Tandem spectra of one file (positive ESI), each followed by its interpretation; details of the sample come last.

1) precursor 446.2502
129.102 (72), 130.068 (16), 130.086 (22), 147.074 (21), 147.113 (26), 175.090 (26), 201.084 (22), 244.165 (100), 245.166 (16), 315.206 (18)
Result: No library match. Formula: undetermined. It comes off at 0.4 min.

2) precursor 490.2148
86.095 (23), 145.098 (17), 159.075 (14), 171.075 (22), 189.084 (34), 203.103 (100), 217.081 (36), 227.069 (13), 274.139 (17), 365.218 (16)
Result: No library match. Formula: undetermined. Low-mass fragments fit 86.095 C5H12N+. Often a marker: 86.095 (leucine or isoleucine immonium); isomers are possible. It comes off at 0.6 min.

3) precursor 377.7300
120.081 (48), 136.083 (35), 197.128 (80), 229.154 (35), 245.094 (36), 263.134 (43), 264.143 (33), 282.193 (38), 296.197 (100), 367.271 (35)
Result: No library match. Formula: undetermined. Low-mass fragments fit 120.081 C8H10N+. Often a marker: 120.081 (phenylalanine immonium); isomers are possible. It comes off at 4.2 min.

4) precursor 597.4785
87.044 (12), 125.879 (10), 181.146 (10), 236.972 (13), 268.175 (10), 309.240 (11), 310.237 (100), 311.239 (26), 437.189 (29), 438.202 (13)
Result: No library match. Formula: undetermined. Low-mass fragments fit 87.044 C4H7O2+. It comes off at 6.1 min.

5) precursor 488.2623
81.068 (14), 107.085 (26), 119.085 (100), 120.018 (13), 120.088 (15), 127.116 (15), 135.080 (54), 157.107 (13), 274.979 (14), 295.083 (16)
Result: Best ion formula, uncertain: C27H38NO7+. It comes off at 6.1 min.

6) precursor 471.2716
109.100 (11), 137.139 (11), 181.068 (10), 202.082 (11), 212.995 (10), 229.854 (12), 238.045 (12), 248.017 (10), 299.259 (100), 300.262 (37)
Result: Probably LPG 15:0, C21H43O9P, as [M+H]+. (p = 0.75). It comes off at 6.3 min.
Peak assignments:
- 109.100 C8H13+
- 299.259 C18H35O3+ (loss of C3H9O6P)

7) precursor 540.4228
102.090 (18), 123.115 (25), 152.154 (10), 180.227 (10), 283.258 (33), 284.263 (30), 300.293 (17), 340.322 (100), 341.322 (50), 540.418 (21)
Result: Best ion formula, uncertain: C31H58NO6+. A better scan would help confirm this. Much of the strong signal is not assigned to this ion. It comes off at 7.8 min.

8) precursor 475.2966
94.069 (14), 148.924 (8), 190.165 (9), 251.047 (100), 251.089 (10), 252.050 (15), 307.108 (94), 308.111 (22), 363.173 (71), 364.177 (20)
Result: Best ion formula, uncertain: C28H44O4P+. A better scan would help confirm this. (p = 0.80). It comes off at 8.4 min.
Possible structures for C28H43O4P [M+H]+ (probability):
- CC(C)(C)CC(C)(C)c1ccc(OP(=O)(O)Oc2ccc(C(C)(C)CC(C)(C)C)cc2)cc1, p=0.14
- bis(2,4-ditert-butylphenyl) hydrogen phosphate, CC(C)(C)c1ccc(OP(=O)(O)Oc2ccc(C(C)(C)C)cc2C(C)(C)C)c(C(C)(C)C)c1, p=0.05
- something else, p=0.81
Peak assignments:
- 307.108 C16H20O4P+ (loss of C12H24)
- 363.173 C20H28O4P+ (loss of C8H16)

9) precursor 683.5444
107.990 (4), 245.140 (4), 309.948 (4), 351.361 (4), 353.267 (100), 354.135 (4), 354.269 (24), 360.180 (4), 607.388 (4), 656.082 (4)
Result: Composition C38H76NaO8+; not identified further. A better scan would help confirm this. (p = 0.93). It comes off at 8.4 min.

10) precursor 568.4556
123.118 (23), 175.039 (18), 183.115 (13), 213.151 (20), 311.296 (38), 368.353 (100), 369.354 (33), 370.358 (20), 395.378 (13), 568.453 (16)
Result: Likely formula C33H61NO6 ([M+H]+, ion C33H62NO6+). A better scan would help confirm this. (p = 0.82). It comes off at 8.5 min.
Possible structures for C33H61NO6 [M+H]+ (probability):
- CCCCCCCCCCCCCCCCCC(=O)OCCN1C(C)(C)CC(OC(=O)CCC(=O)O)CC1(C)C (in silico), p=0.18
- something else, p=0.82
Peak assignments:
- 175.039 C10H7O3+
- 183.115 C14H15+
- 311.296 C20H39O2+
- 368.353 C23H46NO2+
- 568.453 C33H62NO6+ (precursor)

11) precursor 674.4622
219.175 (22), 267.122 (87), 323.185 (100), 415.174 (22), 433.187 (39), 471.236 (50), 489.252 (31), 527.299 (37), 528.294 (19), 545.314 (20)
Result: Best ion formula, uncertain: C39H64NO8+. This ion alone may not settle the call. It comes off at 8.5 min.

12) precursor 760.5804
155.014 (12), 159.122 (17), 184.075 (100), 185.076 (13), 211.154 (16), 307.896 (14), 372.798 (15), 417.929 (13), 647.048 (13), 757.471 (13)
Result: Best ion formula, uncertain: C42H83NO8P+. Much of the strong signal is not assigned to this ion. It comes off at 8.7 min.

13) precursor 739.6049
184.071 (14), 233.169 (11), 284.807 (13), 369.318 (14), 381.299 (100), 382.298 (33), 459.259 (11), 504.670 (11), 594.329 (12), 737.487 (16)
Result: Composition C42H84NaO8+; not identified further. A better scan would help confirm this. Much of the strong signal is not assigned to this ion. It comes off at 9.2 min.

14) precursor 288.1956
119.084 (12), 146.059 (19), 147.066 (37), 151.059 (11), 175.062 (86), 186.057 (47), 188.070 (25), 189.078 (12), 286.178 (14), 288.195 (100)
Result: Composition C18H26NO2+; not identified further. A better scan would help confirm this. (p = 0.95). It comes off at 9.4 min.
Peak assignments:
- 119.084 C9H11+ (loss of C9H15NO2)
- 146.059 C9H8NO+ (loss of C9H18O)
- 188.070 C11H10NO2+ (loss of C7H16)
- 288.195 C18H26NO2+ (precursor)

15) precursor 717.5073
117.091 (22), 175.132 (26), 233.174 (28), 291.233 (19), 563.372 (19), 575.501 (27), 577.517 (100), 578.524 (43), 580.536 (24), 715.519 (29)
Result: Best ion formula, uncertain: C39H74O9P+. A better scan would help confirm this. (p = 0.72). It comes off at 9.4 min.
Possible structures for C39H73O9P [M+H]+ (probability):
- Phosphatidyl ethanol, CCCCCCC=CCCCCCCCC(=O)OC(COC(=O)CCCCCCCC=CCCCCCCCC)COP(=O)(O)OCCO, p=0.24
- CCCCCCC=CCCCCCCCCCC(=O)OC(COC(=O)CCCCCCCC=CCCCCCC)COP(=O)(O)OCCO, p=0.18
- something else, p=0.58
Peak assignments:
- 117.091 C6H13O2+
- 175.132 C9H19O3+
- 233.174 C12H25O4+
- 291.233 C19H31O2+
- 563.372 C29H56O8P+ (loss of C10H18O)
- 575.501 C37H67O4+ (loss of C2H7O5P)
- 577.517 C37H69O4+ (loss of C2H5O5P)

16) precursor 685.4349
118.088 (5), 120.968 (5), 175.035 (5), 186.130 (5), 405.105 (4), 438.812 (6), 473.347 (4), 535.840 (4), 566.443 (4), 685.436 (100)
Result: Composition C42H63NaO4P+; not identified further. This ion alone may not settle the call. It comes off at 9.5 min.

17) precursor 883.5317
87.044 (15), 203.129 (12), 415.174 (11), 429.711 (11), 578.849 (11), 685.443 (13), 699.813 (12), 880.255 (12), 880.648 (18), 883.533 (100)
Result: Best ion formula, uncertain: C45H81NaO13P+. This ion alone may not settle the call. It comes off at 9.5 min.

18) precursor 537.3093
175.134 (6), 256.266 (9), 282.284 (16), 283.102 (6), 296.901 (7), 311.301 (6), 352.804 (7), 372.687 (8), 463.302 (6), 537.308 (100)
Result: Best ion formula, uncertain: C31H47NaO4P+. This ion alone may not settle the call. It comes off at 9.6 min.

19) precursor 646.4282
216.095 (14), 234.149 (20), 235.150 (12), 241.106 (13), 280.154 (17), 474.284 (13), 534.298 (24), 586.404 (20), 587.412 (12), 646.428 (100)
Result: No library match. Formula: undetermined. Losses from the precursor: C2H4O2 to 586.404. It comes off at 9.6 min.

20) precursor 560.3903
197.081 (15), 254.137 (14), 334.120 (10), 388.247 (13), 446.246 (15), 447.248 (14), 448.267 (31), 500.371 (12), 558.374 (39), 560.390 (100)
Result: Best ion formula, uncertain: C31H55NNaO6+. A better scan would help confirm this. (p = 0.74). It comes off at 9.7 min.
Peak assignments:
- 197.081 C10H13O4+
- 388.247 C21H35NNaO4+ (loss of C10H20O2)
- 446.246 C23H37NNaO6+ (loss of C8H18)
- 448.267 C23H39NNaO6+ (loss of C8H16)
- 560.390 C31H55NNaO6+ (precursor)

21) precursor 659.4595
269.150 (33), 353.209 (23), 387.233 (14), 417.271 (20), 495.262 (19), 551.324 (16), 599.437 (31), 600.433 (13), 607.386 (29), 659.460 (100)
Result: Likely formula C36H64N2O7 ([M+Na]+, ion C36H64N2NaO7+). A better scan would help confirm this. (p = 0.83). It comes off at 9.8 min.
Peak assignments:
- 599.437 C34H60N2NaO5+ (loss of C2H4O2)
- 659.460 C36H64N2NaO7+ (precursor)

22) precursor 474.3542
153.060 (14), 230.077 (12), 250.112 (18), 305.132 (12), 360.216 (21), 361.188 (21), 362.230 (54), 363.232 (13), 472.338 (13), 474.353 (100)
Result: Best ion formula, uncertain: C29H48NO4+. A better scan would help confirm this. It comes off at 9.8 min.

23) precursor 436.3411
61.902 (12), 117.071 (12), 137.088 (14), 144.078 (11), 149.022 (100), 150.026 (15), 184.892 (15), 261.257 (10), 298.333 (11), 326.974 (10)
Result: Best ion formula, uncertain: C26H46NO4+. Class: Benzene and substituted derivatives. (p = 0.61). It comes off at 9.8 min.
Peak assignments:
- 117.071 C9H9+
- 149.022 C8H5O3+
- 261.257 C19H33+ (loss of C7H13NO4)

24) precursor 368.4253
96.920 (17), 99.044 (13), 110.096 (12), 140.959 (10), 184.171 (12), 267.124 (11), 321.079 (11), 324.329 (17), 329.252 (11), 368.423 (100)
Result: Best ion formula, uncertain: C25H54N+. A better scan would help confirm this. It comes off at 9.8 min.

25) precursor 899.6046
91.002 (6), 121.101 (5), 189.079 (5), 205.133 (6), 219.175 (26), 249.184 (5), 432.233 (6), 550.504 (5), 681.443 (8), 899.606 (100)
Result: Best ion formula, uncertain: C56H83O9+. This ion alone may not settle the call. It comes off at 10.1 min.

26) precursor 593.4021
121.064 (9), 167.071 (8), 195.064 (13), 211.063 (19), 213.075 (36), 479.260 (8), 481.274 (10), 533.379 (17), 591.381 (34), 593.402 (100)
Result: Best ion formula, uncertain: C32H58NaO8+. A better scan would help confirm this. It comes off at 10.1 min.

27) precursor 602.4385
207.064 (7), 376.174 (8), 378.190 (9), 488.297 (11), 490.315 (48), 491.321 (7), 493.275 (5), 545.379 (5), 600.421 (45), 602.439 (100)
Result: Best ion formula, uncertain: C34H61NNaO6+. A better scan would help confirm this. (p = 0.77). It comes off at 10.3 min.
Peak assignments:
- 207.064 C11H11O4+
- 376.174 C18H27NNaO6+
- 378.190 C18H29NNaO6+
- 488.297 C26H43NNaO6+ (loss of C8H18)
- 490.315 C26H45NNaO6+ (loss of C8H16)
- 545.379 C31H54NaO6+ (loss of C3H7N)
- 602.439 C34H61NNaO6+ (precursor)

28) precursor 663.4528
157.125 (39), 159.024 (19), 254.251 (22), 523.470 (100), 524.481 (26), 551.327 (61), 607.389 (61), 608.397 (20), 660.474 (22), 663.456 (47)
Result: Composition C42H64O4P+; not identified further. A better scan would help confirm this. Much of the strong signal is not assigned to this ion. It comes off at 10.4 min.

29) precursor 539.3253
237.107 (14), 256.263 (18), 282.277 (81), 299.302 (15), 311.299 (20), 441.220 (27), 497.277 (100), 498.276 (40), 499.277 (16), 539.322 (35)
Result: Composition C31H49NaO4P+; not identified further. This ion alone may not settle the call. Much of the strong signal is not assigned to this ion. It comes off at 10.4 min.

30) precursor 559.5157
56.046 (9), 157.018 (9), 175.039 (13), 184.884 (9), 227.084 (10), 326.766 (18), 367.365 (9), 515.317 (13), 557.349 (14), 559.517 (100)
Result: Best ion formula, uncertain: C34H68N2NaO2+. This ion alone may not settle the call. It comes off at 10.4 min.

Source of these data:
Species named by the depositors: Homo sapiens
Instrument: maXis
Preparation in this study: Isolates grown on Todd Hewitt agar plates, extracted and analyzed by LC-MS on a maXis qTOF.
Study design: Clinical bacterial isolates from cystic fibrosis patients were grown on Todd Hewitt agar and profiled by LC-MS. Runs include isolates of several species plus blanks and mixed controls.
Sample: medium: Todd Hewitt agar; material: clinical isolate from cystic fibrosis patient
Project: CF Strains Todd Hewitt Agar
